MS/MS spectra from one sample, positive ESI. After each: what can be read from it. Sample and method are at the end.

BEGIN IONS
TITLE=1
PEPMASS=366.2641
88.113 100 C5H14N+
301.142 46
366.265 15 precursor
END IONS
Best ion formula, uncertain: C21H36NO4+. This scan alone may not settle the call. Retention 9.7 min.
Possible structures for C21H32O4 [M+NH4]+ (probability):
  CC(=O)C1(O)CCC2C3CCC4CC(O)CCC4(C)C3C(=O)CC21C: 23%
  other: 77%

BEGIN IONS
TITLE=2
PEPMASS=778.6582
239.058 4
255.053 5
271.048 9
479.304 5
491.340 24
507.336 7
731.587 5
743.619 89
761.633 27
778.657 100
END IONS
Neutral losses: NH3 to 761.633, H2O + NH3 to 743.619. Retention 9.9 min.

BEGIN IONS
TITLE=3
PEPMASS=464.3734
74.098 25
279.095 8
301.143 69
366.266 80 C21H36NO4+ loss of C7H14
366.365 4
383.149 4
383.263 4
383.332 100 C27H43O+ loss of CH7NO3
END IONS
Composition C28H50NO4+; not identified further. Class: Benzene and substituted derivatives. This scan alone may not settle the call. Retention 9.9 min.

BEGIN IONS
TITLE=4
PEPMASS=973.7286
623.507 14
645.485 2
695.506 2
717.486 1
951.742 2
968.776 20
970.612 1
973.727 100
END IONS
Composition C63H98NaO6+; not identified further. Retention 9.9 min.

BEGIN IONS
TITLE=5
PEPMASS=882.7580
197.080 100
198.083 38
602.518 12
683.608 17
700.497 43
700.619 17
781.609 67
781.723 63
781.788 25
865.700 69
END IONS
Best ion formula, uncertain: C56H100NO6+. Retention 10.0 min.

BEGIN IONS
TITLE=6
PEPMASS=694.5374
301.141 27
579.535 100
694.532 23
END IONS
Composition C37H77NO8P+; not identified further. Retention 10.0 min.

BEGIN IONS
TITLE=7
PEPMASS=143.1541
59.062 22 C2H7N2+ loss of C6H12
60.044 5
83.086 2 C6H11+ loss of C2H8N2
84.081 8 C5H10N+ loss of C3H9N
101.109 15
102.089 6
102.098 1
125.110 2
143.154 100 precursor
END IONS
C8H19N2+; most likely C8H18N2 as [M+H]+. No structure assigned. Class: Organonitrogen compounds. Retention 10.0 min.
Possible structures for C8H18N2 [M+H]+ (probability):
  N,N'-di(propan-2-yl)ethene-1,2-diamine, CC(C)NC=CNC(C)C: 6%
  N,N'-di(propan-2-yl)ethanimidamide, CC(=NC(C)C)NC(C)C: 6%
  other: 88%

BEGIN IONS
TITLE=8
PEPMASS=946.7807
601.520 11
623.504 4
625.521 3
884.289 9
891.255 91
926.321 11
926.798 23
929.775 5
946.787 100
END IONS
Composition C61H104NO6+; not identified further. Some main peaks are unassigned, so the spectrum may be mixed. Retention 10.2 min.

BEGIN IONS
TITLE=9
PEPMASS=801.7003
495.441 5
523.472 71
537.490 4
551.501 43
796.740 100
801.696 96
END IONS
Best ion formula, uncertain: C49H94NaO6+. Another ion of the same compound would help confirm this. Retention 10.3 min.

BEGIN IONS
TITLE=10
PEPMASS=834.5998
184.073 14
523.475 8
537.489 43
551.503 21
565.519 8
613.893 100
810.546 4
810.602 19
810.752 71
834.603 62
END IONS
Best ion formula, uncertain: C48H85NO8P+. Some main peaks are unassigned, so the spectrum may be mixed. Retention 10.4 min.

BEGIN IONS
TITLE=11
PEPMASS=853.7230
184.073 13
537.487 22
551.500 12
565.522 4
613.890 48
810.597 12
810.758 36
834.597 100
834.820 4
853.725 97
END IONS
Composition C53H98NaO6+; not identified further. Another ion of the same compound would help confirm this. Some main peaks are unassigned, so the spectrum may be mixed. Retention 10.4 min.

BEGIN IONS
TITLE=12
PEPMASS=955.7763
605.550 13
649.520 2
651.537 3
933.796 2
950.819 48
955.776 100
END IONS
Best ion formula, uncertain: C61H104NaO6+. Retention 10.5 min.

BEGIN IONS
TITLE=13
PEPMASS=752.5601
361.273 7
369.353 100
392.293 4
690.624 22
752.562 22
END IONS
Tentative formulas, best first: C43H79NO7P+, score 0.27; C50H74NO4+, score 0.16. Retention 10.6 min.

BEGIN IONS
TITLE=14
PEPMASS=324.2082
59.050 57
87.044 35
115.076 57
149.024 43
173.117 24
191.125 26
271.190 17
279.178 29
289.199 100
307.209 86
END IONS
Fragments with one fitting formula: 87.044 C4H7O2+, 59.050 C3H7O+. Retention 10.6 min.

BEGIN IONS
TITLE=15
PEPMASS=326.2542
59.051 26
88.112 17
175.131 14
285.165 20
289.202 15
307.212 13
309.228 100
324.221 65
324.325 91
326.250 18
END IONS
Best ion formula, uncertain: C15H36NO6+. This scan alone may not settle the call. Some main peaks are unassigned, so the spectrum may be mixed. Retention 10.6 min.

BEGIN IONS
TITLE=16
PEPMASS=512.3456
256.262 6
283.261 4
301.142 24 C13H21N2O6+
327.201 7 C15H27N4O4+
383.327 25 C22H43N2O3+
449.339 100
495.391 5
512.344 42 precursor
END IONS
Best ion formula, uncertain: C25H46N5O6+. The call may need more than this one scan. Retention 10.7 min.

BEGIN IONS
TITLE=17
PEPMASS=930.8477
607.565 13 C39H75O4+
629.549 24 C41H73O4+
631.564 7 C41H75O4+
871.773 8 C56H103O6+ loss of C3H9N
872.776 29 C55H102NO6+ loss of C4H10
907.843 46
913.824 5 C59H109O6+ loss of NH3
919.849 7
928.832 28
930.850 100 precursor
END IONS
Best ion formula, uncertain: C59H112NO6+. Retention 10.8 min.

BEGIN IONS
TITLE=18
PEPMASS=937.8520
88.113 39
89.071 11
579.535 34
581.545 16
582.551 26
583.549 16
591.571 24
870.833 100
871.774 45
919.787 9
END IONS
Fragments with one fitting formula: 89.071 C3H9N2O+, 88.113 C5H14N+. Retention 10.9 min.

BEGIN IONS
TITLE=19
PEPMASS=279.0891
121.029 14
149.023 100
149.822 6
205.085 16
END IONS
Tentative formulas, best first: C12H12FN4O3+, score 0.13. Retention 11.0 min.

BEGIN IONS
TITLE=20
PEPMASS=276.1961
161.096 8 C11H13O+
176.023 8
177.126 5 C12H17O+ loss of C5H9NO
179.108 11 C11H15O2+ loss of C6H11N
217.160 7 C15H21O+ loss of C2H5NO
220.132 12 C13H18NO2+ loss of C4H8
233.188 9 C16H25O+ loss of HNCO
234.184 67 C15H24NO+ loss of C2H2O
235.169 100 C15H23O2+ loss of C2H3N
276.196 56 precursor
END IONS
Best ion formula, uncertain: C17H26NO2+. Retention 11.2 min.

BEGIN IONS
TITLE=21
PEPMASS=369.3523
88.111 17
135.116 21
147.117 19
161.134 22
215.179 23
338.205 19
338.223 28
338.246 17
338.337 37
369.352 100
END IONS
Best ion formula, uncertain: C27H45+. Retention 11.3 min.

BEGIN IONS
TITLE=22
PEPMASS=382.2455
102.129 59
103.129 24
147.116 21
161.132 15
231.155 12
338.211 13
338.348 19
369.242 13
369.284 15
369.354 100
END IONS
Fragments with one fitting formula: 102.129 C6H16N+. Retention 11.3 min.

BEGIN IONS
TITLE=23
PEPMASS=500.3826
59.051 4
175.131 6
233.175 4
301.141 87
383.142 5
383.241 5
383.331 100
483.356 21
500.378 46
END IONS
Tentative formulas, best first: C30H50N3O3+, score 0.35; C28H51N3NaO3+, score 0.21. Neutral losses: NH3 to 483.356. Retention 11.4 min.

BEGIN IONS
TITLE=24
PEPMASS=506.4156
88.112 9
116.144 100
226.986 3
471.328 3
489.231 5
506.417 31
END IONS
Fragments with one fitting formula: 116.144 C7H18N+, 88.112 C5H14N+. Retention 11.4 min.

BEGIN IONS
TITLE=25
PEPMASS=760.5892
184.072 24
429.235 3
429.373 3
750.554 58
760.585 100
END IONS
Best ion formula, uncertain: C42H83NO8P+. Retention 11.6 min.

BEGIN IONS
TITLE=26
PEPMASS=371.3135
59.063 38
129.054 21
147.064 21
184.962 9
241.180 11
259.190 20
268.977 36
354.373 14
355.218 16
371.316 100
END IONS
Best ion formula, uncertain: C22H43O4+. The call may need more than this one scan. Retention 11.7 min.

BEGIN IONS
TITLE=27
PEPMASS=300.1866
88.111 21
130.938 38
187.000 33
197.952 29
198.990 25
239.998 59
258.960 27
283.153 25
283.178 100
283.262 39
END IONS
Fragments with one fitting formula: 88.111 C5H14N+. Retention 12.2 min.

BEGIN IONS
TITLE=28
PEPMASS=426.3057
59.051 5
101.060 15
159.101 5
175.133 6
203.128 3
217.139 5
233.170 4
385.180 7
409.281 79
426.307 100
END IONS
Tentative formulas, best first: C20H44NO8+, score 0.74. The first would be C20H40O8 as [M+NH4]+. If C20H44NO8+: fragment formulas: 409.281 C20H41O8+, 203.128 C10H19O4+, 175.133 C9H19O3+, 159.101 C8H15O3+, 101.060 C5H9O2+. Retention 12.3 min.

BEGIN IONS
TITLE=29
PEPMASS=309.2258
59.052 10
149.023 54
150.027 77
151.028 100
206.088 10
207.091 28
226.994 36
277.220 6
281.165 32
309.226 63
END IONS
Best ion formula, uncertain: C15H33O6+. The call may need more than this one scan. Some main peaks are unassigned, so the spectrum may be mixed. Retention 12.3 min.

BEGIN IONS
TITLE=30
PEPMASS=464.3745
74.097 60 C4H12N+
88.112 3 C5H14N+
149.022 3 C8H5O3+
361.030 2
431.083 3
447.105 2
447.124 2
447.402 2
464.373 100 precursor
END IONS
Best ion formula, uncertain: C28H50NO4+. Retention 12.5 min.

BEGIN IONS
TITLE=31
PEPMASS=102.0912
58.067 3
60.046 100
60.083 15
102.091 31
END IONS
Best ion formula, uncertain: C5H12NO+. Some main peaks are unassigned, so the spectrum may be mixed. Retention 13.7 min.

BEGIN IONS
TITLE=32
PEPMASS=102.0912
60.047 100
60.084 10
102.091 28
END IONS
Best ion formula, uncertain: C5H12NO+. Some main peaks are unassigned, so the spectrum may be mixed. Retention 17.3 min.

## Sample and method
Method: QTOF positive mode
Run type: pooled QC
Study: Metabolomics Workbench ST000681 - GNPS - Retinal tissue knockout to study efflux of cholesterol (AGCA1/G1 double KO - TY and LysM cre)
